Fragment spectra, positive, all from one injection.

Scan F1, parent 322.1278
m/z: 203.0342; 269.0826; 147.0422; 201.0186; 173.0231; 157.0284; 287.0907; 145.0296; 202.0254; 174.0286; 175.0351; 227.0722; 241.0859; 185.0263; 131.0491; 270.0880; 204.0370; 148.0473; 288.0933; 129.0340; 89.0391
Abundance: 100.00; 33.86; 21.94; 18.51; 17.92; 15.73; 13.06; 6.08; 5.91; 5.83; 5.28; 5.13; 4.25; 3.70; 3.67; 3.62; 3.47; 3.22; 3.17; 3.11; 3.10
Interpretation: Likely Heraclenol, CC(C)(O)C(O)COc1c2occc2cc2ccc(=O)oc12 (C16H16O6, [M+NH4]+). Class: Coumarins and derivatives. Estimated probability 0.81. tR 2.5 min.
Peaks:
- 145.0296: C9H5O2+ (loss of C7H15NO4)
- 203.0342: C11H7O4+ (*Oc1c2occc2cc2ccc(=O)oc12)
- 227.0722: C14H11O3+ (loss of C2H9NO3)
- 241.0859: C15H13O3+ (loss of CH7NO3)
- 269.0826: C16H13O4+ (loss of 2 H2O + NH3)
- 287.0907: C16H15O5+ (loss of H2O + NH3)
Candidates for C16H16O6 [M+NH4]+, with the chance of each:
- Heraclenol, CC(C)(O)C(O)COc1c2occc2cc2ccc(=O)oc12 81%
- other 19%

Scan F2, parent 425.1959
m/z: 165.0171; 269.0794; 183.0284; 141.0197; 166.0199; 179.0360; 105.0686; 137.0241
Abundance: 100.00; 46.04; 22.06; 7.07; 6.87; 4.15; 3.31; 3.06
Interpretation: C25H29O6+; most likely C25H28O6 as [M+H]+. No structure assigned. Class: Flavonoids. Estimated probability 0.85. tR 3.9 min.
Peaks:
- 141.0197: C6H5O4+
- 165.0171: C8H5O4+
- 179.0360: C9H7O4+
- 183.0284: C8H7O5+
- 269.0794: C16H13O4+ (loss of C9H16O2)

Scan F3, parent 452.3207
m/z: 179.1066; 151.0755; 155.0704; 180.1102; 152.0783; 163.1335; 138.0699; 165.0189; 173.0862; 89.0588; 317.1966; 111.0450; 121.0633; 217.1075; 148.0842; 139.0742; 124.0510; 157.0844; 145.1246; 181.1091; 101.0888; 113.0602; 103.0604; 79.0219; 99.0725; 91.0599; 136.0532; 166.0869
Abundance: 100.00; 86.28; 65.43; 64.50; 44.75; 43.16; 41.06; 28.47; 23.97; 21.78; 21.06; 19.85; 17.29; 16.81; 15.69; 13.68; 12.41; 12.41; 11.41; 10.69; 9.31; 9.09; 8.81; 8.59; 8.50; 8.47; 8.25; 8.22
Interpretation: [M+NH4]+ of C22H42O8; probably Bis[2-(2-butoxyethoxy)ethyl] hexandioate, CCCCOCCOCCOC(=O)CCCCC(=O)OCCOCCOCCCC or a near isomer. This scan alone may not settle the call. Estimated probability 0.78. tR 3.9 min.
Peaks:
- 89.0588: C4H9O2+
- 111.0450: C6H7O2+
- 113.0602: C6H9O2+
- 121.0633: C8H9O+
- 151.0755: C9H11O2+
- 155.0704: C8H11O3+
- 157.0844: C8H13O3+
- 163.1335: C8H19O3+
- 165.0189: C8H5O4+
- 166.0869: C9H12NO2+
- 179.1066: C11H15O2+
- 217.1075: C10H17O5+
Candidates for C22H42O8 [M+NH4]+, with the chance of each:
- Bis[2-(2-butoxyethoxy)ethyl] hexandioate, CCCCOCCOCCOC(=O)CCCCC(=O)OCCOCCOCCCC 38%
- bis[2-[2-(2-methylpropoxy)ethoxy]ethyl] hexanedioate, CC(C)COCCOCCOC(=O)CCCCC(=O)OCCOCCOCC(C)C 6%
- bis[2-(2-butoxyethoxy)ethyl] 2-propylpropanedioate, CCCCOCCOCCOC(=O)C(CCC)C(=O)OCCOCCOCCCC 3%
- other 53%

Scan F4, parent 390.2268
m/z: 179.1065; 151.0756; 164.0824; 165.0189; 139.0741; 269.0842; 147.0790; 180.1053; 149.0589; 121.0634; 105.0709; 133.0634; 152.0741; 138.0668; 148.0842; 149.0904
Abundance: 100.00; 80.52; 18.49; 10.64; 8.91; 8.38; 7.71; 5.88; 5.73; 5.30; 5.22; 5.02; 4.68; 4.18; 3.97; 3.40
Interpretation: [M+NH4]+ of C22H28O5; a weak lead is C=CCc1cc(OC)c(OC(C)Cc2ccc(OC)c(OC)c2)c(OC)c1 or something close to it. Class: Benzene and substituted derivatives. Estimated probability 0.51. tR 3.9 min.
Peaks:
- 105.0709: C8H9+
- 121.0634: C8H9O+
- 133.0634: C9H9O+
- 139.0741: C8H11O2+
- 147.0790: C10H11O+
- 149.0589: C9H9O2+
- 151.0756: C9H11O2+
- 165.0189: C8H5O4+
- 179.1065: C11H15O2+
Candidates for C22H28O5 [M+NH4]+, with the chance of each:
- C=CCc1cc(OC)c(OC(C)Cc2ccc(OC)c(OC)c2)c(OC)c1 43%
- C=CCc1ccc(OC(C)Cc2cc(OC)c(OC)c(OC)c2)c(OC)c1 4%
- C=CCc1cc(OC)c(OC)c(OC(C)Cc2ccc(OC)c(OC)c2)c1 (in silico) 3%
- other 50%

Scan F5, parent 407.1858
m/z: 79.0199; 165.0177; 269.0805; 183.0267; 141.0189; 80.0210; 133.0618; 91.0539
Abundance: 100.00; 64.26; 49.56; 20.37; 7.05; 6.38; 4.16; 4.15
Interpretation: Tentative composition C25H27O5+. Class: Flavonoids. Estimated probability 0.80. tR 4.0 min.
Peaks:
- 91.0539: C7H7+
- 141.0189: C6H5O4+
- 165.0177: C8H5O4+
- 183.0267: C8H7O5+
- 269.0805: C16H13O4+ (loss of C9H14O)
Candidates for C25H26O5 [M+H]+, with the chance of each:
- Euchrenone A10, CC(C)=CCc1c(O)cc(O)c2c1OC(c1ccc3c(c1)C=CC(C)(C)O3)CC2=O 7%
- CC(C)=CC(=O)CC(C)=CCc1c(O)cc(O)c2c1OC(c1ccccc1)CC2=O (in silico) 4%
- other 89%

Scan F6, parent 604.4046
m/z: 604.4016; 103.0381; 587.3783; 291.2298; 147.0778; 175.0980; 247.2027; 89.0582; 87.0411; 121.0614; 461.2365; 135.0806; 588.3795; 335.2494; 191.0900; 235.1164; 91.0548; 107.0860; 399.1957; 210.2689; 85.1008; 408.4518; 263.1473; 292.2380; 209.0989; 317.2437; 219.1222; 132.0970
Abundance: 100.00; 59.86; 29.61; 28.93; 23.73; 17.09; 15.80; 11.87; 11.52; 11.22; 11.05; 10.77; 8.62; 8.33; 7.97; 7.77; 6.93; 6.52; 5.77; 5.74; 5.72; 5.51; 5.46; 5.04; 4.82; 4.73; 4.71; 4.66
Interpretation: Tentative composition C31H58NO10+. This scan alone may not settle the call. Estimated probability 0.77. tR 4.1 min.
Peaks:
- 85.1008: C6H13+
- 89.0582: C4H9O2+
- 91.0548: C7H7+
- 103.0381: C4H7O3+
- 107.0860: C8H11+
- 135.0806: C9H11O+
- 175.0980: C8H15O4+
- 191.0900: C8H15O5+
- 219.1222: C10H19O5+
- 235.1164: C10H19O6+
- 263.1473: C12H23O6+
- 291.2298: C19H31O2+
- 461.2365: C22H37O10+ (loss of C9H21N)
- 587.3783: C31H55O10+ (loss of NH3)
- 604.4016: C31H58NO10+ (precursor)
Candidates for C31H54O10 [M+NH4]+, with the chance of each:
- CCCCCCCCCc1ccc(OCCOCCOCCOCCOCCOCCOCCOCC(=O)O)cc1 10%
- other 90%

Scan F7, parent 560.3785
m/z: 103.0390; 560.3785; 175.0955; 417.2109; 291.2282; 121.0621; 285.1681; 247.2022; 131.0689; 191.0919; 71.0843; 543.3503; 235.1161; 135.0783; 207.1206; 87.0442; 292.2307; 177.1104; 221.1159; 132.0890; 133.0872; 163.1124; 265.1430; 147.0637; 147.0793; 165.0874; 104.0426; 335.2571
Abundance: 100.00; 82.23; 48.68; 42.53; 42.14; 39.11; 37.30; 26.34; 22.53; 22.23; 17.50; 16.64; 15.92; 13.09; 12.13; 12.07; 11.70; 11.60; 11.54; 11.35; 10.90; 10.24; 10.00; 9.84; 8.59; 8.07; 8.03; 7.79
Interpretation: [M+NH4]+ of C29H50O9; a weak lead is CCCCCCCCCc1ccc(OCCOCCOCCOCCOCCOCCOCC(=O)O)cc1 or something close to it. Estimated probability 0.52. tR 4.1 min.
Peaks:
- 71.0843: C5H11+
- 87.0442: C4H7O2+
- 103.0390: C4H7O3+
- 131.0689: C6H11O3+
- 133.0872: C6H13O3+
- 147.0637: C6H11O4+
- 147.0793: C10H11O+
- 163.1124: C11H15O+
- 175.0955: C8H15O4+
- 177.1104: C8H17O4+
- 191.0919: C8H15O5+
- 207.1206: C9H19O5+
- 221.1159: C13H17O3+
- 235.1161: C10H19O6+
- 265.1430: C15H21O4+
- 285.1681: C15H25O5+
- 335.2571: C21H35O3+
- 417.2109: C20H33O9+ (loss of C9H21N)
- 543.3503: C29H51O9+ (loss of NH3)
- 560.3785: C29H54NO9+ (precursor)
Candidates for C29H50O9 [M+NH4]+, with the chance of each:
- CCCCCCCCCc1ccc(OCCOCCOCCOCCOCCOCCOCC(=O)O)cc1 36%
- CCC(C)CCC(CC)c1ccc(OCCOCCOCCOCCOCCOCCOCC(=O)O)cc1 8%
- other 56%

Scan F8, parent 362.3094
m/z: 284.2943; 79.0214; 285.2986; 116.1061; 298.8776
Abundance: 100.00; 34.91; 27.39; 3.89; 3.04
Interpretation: Tentative composition C23H40NO2+. This scan alone may not settle the call. tR 4.9 min.

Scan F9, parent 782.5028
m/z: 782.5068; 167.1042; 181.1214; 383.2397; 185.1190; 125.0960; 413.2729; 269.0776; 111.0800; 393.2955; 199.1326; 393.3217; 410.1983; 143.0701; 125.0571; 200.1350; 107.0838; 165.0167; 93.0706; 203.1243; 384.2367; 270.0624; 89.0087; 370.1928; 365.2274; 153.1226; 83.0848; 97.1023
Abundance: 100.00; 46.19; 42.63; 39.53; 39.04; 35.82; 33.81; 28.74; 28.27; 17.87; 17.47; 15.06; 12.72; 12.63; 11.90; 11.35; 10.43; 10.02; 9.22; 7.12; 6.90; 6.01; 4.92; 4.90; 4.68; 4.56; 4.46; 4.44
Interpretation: Composition C42H72NO12+; not identified further. Class: Macrolides and analogues. Estimated probability 0.99. tR 5.2 min.
Peaks:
- 83.0848: C6H11+
- 93.0706: C7H9+
- 97.1023: C7H13+
- 107.0838: C8H11+
- 111.0800: C7H11O+
- 125.0960: C8H13O+
- 143.0701: C7H11O3+
- 165.0167: C8H5O4+
- 181.1214: C11H17O2+
- 185.1190: C10H17O3+
- 199.1326: C11H19O3+
- 270.0624: C11H12NO7+
- 365.2274: C28H29+
- 393.2955: C24H41O4+
- 393.3217: C21H45O6+
- 782.5068: C42H72NO12+ (precursor)

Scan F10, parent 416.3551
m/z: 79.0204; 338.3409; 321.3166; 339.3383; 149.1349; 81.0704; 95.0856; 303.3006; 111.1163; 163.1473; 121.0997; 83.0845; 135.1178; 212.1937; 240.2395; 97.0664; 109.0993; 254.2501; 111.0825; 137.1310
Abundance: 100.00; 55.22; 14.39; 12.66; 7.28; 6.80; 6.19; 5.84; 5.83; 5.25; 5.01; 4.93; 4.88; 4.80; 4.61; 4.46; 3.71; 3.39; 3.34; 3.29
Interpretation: Tentative composition C27H46NO2+. This scan alone may not settle the call. Much of the strong signal is not assigned to this ion. tR 5.3 min.

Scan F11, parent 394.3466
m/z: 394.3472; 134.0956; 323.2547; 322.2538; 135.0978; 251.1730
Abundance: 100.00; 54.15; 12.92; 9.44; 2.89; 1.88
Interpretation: [M+H]+ of C28H43N; best candidate, uncertain: DODPA, CC(C)(C)CC(C)(C)c1ccc(Nc2ccc(C(C)(C)CC(C)(C)C)cc2)cc1. Class: Benzene and substituted derivatives. This scan alone may not settle the call. Estimated probability 0.51. tR 5.6 min.
Peaks:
- 134.0956: C9H12N+
- 322.2538: C23H32N+ (loss of C5H12)
- 394.3472: C28H44N+ (precursor)
Candidates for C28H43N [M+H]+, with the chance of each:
- DODPA, CC(C)(C)CC(C)(C)c1ccc(Nc2ccc(C(C)(C)CC(C)(C)C)cc2)cc1 51%
- CCC(C)(C)C(C)(C)c1ccc(Nc2ccc(C(C)(C)C(C)(C)CC)cc2)cc1 4%
- CCCCCC(C)(C)c1ccc(Nc2ccc(C(C)(C)CCCCC)cc2)cc1 3%
- other 42%

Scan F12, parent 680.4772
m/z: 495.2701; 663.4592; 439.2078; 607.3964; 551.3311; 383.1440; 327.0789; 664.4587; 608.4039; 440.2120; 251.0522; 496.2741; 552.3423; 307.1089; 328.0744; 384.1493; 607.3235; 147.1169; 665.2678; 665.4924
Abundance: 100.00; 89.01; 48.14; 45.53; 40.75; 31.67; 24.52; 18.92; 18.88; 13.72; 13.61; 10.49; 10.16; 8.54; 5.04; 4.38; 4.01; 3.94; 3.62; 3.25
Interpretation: Likely Tris(2,4-di-tert-butylphenyl)phosphate, CC(C)(C)c1ccc(OP(=O)(Oc2ccc(C(C)(C)C)cc2C(C)(C)C)Oc2ccc(C(C)(C)C)cc2C(C)(C)C)c(C(C)(C)C)c1 (C42H63O4P, [M+NH4]+). Class: Organic phosphoric acids and derivatives. Estimated probability 0.83. tR 6.9 min.
Peaks:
- 383.1440: C22H24O4P+
- 439.2078: C26H32O4P+
- 495.2701: C30H40O4P+ (loss of C12H27N)
- 551.3311: C34H48O4P+ (loss of C8H19N)
- 607.3964: C38H56O4P+ (loss of C4H11N)
- 663.4592: C42H64O4P+ (loss of NH3)
Candidates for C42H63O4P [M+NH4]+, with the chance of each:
- Tris(2,4-di-tert-butylphenyl)phosphate, CC(C)(C)c1ccc(OP(=O)(Oc2ccc(C(C)(C)C)cc2C(C)(C)C)Oc2ccc(C(C)(C)C)cc2C(C)(C)C)c(C(C)(C)C)c1 83%
- other 17%

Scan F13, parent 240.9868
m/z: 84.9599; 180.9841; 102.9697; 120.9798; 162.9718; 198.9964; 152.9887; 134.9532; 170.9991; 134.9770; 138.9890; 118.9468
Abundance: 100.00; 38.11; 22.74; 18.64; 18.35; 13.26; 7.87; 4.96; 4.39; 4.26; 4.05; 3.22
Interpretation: Likely inorganic or metal-containing ion. Estimated probability 0.80. tR 7.9 min.

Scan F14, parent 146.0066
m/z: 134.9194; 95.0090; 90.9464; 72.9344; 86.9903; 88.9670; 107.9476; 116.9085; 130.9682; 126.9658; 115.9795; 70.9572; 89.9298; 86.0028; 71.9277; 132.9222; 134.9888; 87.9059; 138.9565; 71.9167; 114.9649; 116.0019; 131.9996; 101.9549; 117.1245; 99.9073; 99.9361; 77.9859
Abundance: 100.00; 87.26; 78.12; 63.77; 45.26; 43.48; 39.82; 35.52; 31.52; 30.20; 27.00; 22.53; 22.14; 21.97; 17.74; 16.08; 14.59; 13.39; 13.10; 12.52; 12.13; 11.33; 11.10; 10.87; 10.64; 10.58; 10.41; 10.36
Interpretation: Likely inorganic or metal-containing ion. This scan alone may not settle the call. Estimated probability 0.66. tR 7.9 min.

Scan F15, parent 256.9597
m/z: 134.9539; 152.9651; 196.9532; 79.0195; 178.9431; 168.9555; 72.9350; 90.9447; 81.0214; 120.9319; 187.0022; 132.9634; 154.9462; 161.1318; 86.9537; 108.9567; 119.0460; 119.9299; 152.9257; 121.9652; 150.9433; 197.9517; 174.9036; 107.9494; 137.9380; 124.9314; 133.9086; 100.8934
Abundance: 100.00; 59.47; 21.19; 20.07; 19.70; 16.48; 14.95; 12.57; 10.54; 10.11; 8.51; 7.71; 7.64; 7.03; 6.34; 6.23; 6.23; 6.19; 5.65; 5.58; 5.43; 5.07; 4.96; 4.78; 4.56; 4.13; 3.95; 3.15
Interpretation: Likely inorganic or metal-containing ion. This scan alone may not settle the call. Estimated probability 0.78. tR 8.0 min.

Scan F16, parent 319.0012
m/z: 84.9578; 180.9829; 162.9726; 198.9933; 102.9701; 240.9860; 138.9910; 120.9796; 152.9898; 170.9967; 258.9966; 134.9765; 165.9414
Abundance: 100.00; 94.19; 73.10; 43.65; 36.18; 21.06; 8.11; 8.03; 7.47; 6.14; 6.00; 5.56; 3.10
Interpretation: Likely inorganic or metal-containing ion. Estimated probability 0.80. tR 8.0 min.

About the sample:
MS platform: Maxis II HD Bruker q-TOF
Preparation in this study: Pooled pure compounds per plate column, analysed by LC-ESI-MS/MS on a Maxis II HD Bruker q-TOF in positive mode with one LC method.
Run type: standard
Project: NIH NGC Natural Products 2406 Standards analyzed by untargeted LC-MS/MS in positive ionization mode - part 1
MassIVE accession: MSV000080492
